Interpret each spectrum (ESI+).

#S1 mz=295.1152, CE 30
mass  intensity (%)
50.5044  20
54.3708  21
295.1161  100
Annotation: The ion is C13H20NaO6+. Another ion of the same compound would help confirm this. The spectrum may be mixed. RT = 387 s

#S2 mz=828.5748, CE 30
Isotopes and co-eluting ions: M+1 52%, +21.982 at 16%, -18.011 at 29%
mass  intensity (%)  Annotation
184.0732  100  C5H15NO4P+
Annotation: Ion formula probably C45H83NO10P+. (p = 0.53). RT = 386 s

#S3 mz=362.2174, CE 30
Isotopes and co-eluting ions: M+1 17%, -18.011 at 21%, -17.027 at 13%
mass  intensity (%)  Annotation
57.0334  58  C3H5O+
60.0809  46
88.1123  56
92.0154  52
97.0646  46  C6H9O+
99.0440  100  C5H7O2+
101.0596  48  C5H9O2+
113.0598  75  C6H9O2+
196.0649  43
236.0412  44
Annotation: Ion formula probably C17H32NO7+. (p = 0.69). RT = 383 s

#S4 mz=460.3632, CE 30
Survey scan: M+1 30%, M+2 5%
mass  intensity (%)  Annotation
59.0603  7
71.0855  6  C5H11+
85.1013  6  C6H13+
88.1121  8
95.0854  7  C7H11+
99.0442  4  C5H7O2+
102.1275  4
109.1010  6  C8H13+
111.1168  4  C8H15+
117.0541  4  C5H9O3+
119.0852  9  C9H11+
159.0650  100  C7H11O4+
267.2674  5  C18H35O+
383.3157  66  C23H43O4+
Annotation: Ion formula probably C25H50NO6+. RT = 384 s

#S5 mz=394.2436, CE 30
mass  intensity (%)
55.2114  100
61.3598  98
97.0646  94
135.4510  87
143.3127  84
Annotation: Ion formula probably C18H36NO8+. Another ion of the same compound would help confirm this. Much of the strong signal is not assigned to this ion. The spectrum may be mixed. RT = 384 s

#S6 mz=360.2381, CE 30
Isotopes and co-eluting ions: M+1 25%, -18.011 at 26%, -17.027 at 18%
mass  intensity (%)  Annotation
69.8476  36
70.4252  36
88.1122  100  C5H14N+
99.0434  39  C5H7O2+
235.2295  32
Annotation: Ion formula probably C18H34NO6+. This scan alone may not settle the call. (p = 0.88). RT = 386 s

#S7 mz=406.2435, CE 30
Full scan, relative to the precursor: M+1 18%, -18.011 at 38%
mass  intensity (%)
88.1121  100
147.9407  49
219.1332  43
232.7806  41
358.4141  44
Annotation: Ion formula probably C19H36NO8+. This scan alone may not settle the call. Much of the strong signal is not assigned to this ion. RT = 383 s

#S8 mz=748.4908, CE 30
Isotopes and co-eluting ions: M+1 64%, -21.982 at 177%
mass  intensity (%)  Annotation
121.1008  10  C9H13+
146.9822  11  C2H5NaO4P+
184.0732  100
283.1384  10
475.3062  9
597.4729  11
619.4689  18
Annotation: Ion formula probably C40H72NNaO8P+. Class: Glycerophospholipids. Another ion of the same compound would help confirm this. (p = 0.88). RT = 383 s

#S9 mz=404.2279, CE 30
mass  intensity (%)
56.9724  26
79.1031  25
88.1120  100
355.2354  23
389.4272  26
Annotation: Low-mass fragments fit 88.1120 C5H14N+. The spectrum may be mixed. RT = 385 s

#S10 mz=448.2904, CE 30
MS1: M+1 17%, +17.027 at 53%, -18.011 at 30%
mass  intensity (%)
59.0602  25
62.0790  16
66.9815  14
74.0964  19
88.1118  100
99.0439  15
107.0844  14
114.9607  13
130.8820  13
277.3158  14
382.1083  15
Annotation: Low-mass fragments fit 99.0439 C5H7O2+, 88.1118 C5H14N+, 74.0964 C4H12N+, 59.0602 C2H7N2+. Candidate ion formulas, none certain: C22H42NO8+ (37% of fragment height). RT = 383 s

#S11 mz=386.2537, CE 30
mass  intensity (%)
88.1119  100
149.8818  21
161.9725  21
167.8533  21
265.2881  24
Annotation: The ion is C20H36NO6+. This scan alone may not settle the call. (p = 0.95) The spectrum may be mixed. RT = 382 s

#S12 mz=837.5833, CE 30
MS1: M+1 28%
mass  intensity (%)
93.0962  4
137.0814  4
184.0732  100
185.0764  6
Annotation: Ion formula probably C47H83NO9P+. RT = 383 s

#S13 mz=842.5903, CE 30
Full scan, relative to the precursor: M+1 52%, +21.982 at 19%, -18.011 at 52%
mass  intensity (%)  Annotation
184.0732  100  C5H15NO4P+
Annotation: Ion C46H85NO10P+, likely [M+H]+ of C46H84NO10P; structure open. Class: Glycerophospholipids. (p = 0.84). RT = 385 s

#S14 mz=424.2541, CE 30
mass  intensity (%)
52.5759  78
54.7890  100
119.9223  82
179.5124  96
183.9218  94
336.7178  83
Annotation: Ion formula probably C19H38NO9+. Another ion of the same compound would help confirm this. Much of the strong signal is not assigned to this ion. The spectrum may be mixed. RT = 384 s

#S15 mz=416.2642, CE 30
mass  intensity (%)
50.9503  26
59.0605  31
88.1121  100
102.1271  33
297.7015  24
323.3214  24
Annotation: Low-mass fragments fit 88.1121 C5H14N+, 59.0605 C2H7N2+. The spectrum may be mixed. RT = 385 s

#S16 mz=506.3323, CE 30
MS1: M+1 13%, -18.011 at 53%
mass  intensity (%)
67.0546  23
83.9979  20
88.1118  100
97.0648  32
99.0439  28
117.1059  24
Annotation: Candidate ion formulas, none certain: C25H48NO9+ (73% of fragment height). Assuming C25H48NO9+: fragments: 99.0439 C5H7O2+, 97.0648 C6H9O+, 67.0546 C5H7+. RT = 382 s

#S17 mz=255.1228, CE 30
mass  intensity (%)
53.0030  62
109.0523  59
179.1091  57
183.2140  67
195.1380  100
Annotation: Ion formula probably C13H19O5+. This scan alone may not settle the call. Much of the strong signal is not assigned to this ion. The spectrum may be mixed. RT = 383 s

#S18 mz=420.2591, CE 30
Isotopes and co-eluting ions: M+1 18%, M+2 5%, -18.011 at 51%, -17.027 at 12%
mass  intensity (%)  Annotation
56.9162  57
59.0602  91
71.0853  100  C5H11+
85.1008  66  C6H13+
88.1117  77
97.0649  69  C6H9O+
109.0639  70  C7H9O+
258.2420  62  C15H32NO2+
280.3267  64
374.2925  62
Annotation: Ion formula probably C20H38NO8+. This scan alone may not settle the call. (p = 0.87). RT = 384 s

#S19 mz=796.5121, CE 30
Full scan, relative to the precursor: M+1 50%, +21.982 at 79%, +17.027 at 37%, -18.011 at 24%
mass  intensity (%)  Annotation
184.0732  100  C5H15NO4P+
Annotation: Probably PS 37:5, C43H74NO10P, as [M+H]+. (p = 0.72). RT = 385 s

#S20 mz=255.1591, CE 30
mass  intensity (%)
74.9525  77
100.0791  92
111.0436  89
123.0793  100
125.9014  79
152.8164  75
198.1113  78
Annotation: The ion is C14H23O4+. This scan alone may not settle the call. Much of the strong signal is not assigned to this ion. The spectrum may be mixed. RT = 382 s

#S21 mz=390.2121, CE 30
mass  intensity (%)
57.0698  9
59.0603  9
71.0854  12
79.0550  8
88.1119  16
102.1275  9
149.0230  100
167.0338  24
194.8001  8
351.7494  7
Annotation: Low-mass fragments fit 102.1275 C6H16N+, 88.1119 C5H14N+, 71.0854 C5H11+, 59.0603 C2H7N2+, 57.0698 C4H9+. The spectrum may be mixed. RT = 385 s

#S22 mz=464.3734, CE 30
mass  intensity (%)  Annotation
74.0964  100  C4H12N+
88.1127  78  C5H14N+
99.0441  94  C5H7O2+
102.1277  77  C6H16N+
211.8288  75
235.7448  69
343.1953  67
Annotation: Ion formula probably C28H50NO4+. (p = 0.78) The spectrum may be mixed. RT = 384 s

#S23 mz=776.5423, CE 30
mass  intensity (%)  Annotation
86.0963  3
184.0733  100  C5H15NO4P+
Annotation: Tentatively the lipid PS 35:1 (C41H78NO10P, [M+H]+). (p = 0.68) The spectrum may be mixed. RT = 384 s

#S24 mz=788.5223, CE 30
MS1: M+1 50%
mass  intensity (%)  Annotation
86.0963  4
184.0734  100  C5H15NO4P+
Annotation: Ion formula probably C45H75NO8P+. RT = 383 s

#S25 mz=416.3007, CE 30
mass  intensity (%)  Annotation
59.0602  29
88.1121  100  C5H14N+
344.0910  25
348.1389  24
Annotation: Ion formula probably C22H42NO6+. This scan alone may not settle the call. (p = 0.79) The spectrum may be mixed. RT = 384 s

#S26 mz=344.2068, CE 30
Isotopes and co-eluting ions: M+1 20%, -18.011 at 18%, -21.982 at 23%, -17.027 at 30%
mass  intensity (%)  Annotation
75.8223  26
88.1120  100  C5H14N+
206.1872  31
Annotation: Ion formula probably C17H30NO6+. Another ion of the same compound would help confirm this. (p = 0.85). RT = 385 s

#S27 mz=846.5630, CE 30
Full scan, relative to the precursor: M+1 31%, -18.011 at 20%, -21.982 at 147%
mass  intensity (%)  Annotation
133.7965  3
184.0732  100  C5H15NO4P+
194.5118  3
323.4364  3
618.3046  3
663.4984  11  C43H67O5+
Annotation: Ion C48H81NO9P+, likely [M+H]+ of C48H80NO9P; structure open. (p = 0.72). RT = 385 s

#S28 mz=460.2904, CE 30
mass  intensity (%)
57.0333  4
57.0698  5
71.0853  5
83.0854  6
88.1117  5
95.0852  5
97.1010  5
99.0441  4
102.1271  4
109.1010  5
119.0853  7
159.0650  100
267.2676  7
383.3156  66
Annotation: Low-mass fragments fit 159.0650 C7H11O4+, 119.0853 C9H11+, 95.0852 C7H11+, 88.1117 C5H14N+, 83.0854 C6H11+. The spectrum may be mixed. RT = 387 s

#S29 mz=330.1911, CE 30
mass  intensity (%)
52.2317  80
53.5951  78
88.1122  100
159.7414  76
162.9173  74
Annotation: The ion is C16H28NO6+. This scan alone may not settle the call. Much of the strong signal is not assigned to this ion. The spectrum may be mixed. RT = 384 s

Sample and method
Organism or sample type: Caenorhabditis elegans
MS platform: Thermo Orbitrap ID-X Tribrid
Study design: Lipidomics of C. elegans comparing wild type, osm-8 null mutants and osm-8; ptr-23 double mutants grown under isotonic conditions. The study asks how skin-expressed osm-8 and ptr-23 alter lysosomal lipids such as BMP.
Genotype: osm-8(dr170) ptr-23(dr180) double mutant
Material: whole worms (day 1 adults)
Method: positive mode lipidomics, C18
Time: day 1 adult
Medium: NGM plates with OP50, 51 mM NaCl
Project: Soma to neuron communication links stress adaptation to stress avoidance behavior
